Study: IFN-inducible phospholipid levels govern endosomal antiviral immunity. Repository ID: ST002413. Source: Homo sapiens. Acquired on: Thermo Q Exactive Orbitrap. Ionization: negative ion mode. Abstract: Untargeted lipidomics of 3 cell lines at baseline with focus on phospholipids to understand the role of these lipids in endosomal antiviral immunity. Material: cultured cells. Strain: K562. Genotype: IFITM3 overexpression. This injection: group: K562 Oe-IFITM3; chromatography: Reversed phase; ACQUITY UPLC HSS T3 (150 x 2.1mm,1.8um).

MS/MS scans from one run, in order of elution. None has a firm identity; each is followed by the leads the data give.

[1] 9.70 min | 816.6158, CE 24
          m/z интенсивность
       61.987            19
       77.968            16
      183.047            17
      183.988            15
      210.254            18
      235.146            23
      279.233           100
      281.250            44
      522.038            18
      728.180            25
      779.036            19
Ion formula probably C45H87NO9P-. (p = 0.52).
Peak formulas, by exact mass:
- 183.047 C12H7O2-
- 235.146 C11H24O3P-
- 279.233 C18H31O2-
- 281.250 C18H33O2-

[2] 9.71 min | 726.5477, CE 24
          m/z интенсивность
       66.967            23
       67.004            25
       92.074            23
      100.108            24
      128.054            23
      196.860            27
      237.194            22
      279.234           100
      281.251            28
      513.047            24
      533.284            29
Ion formula probably C41H77NO7P-. Some main peaks are unassigned, so the spectrum may be mixed.

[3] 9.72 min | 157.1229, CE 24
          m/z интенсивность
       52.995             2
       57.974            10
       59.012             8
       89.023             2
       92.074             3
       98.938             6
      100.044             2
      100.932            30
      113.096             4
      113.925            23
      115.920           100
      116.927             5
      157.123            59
Ion formula probably C9H17O2-. Some main peaks are unassigned, so the spectrum may be mixed. The spectrum may be mixed.
